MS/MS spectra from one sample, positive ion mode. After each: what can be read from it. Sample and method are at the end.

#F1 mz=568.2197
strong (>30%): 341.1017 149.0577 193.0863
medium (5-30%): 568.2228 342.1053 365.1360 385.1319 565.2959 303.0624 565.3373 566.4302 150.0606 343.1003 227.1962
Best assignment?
C30H34NO10+; most likely C30H30O10 as [M+NH4]+. No structure assigned. A better scan would help confirm this. Confidence 0.88. Elutes at 6.0 min.
Chance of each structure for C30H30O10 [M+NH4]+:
- O=C(OCCOCCOC(=O)c1ccccc1C(=O)OCCOCCOC(=O)c1ccccc1)c1ccccc1 (in silico): 0.12
- O=C(OCCOCCOC(=O)c1ccc(C(=O)OCCOCCOC(=O)c2ccccc2)cc1)c1ccccc1 (in silico): 0.04
- something else: 0.84
Peak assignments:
- 568.2228 C30H34NO10+ precursor
- 365.1360 C22H21O5+
- 341.1017 C19H17O6+
- 303.0624 C19H11O4+
- 193.0863 C11H13O3+

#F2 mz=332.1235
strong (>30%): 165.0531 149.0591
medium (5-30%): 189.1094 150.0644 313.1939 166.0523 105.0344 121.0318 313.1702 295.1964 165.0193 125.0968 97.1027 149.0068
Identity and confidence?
By mass alone: 97.1027 C7H13+. Candidate ion formulas, none certain: C16H18N3O5+, score 0.36. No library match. Elutes at 4.7 min.

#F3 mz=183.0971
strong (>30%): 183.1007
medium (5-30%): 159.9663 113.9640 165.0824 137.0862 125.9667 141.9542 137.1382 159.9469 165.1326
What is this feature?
Tentative composition C6H11N6O+. A better scan would help confirm this. Elutes at 4.5 min.

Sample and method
Source: Homo sapiens
MS platform: maXis
Preparation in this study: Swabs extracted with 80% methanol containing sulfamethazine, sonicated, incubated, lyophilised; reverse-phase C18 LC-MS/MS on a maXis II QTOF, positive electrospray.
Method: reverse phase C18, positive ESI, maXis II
Material: skin swab
Extract: 80% methanol
Clinical group: deceased
Treatment: decomposition of donor body outdoors
Study: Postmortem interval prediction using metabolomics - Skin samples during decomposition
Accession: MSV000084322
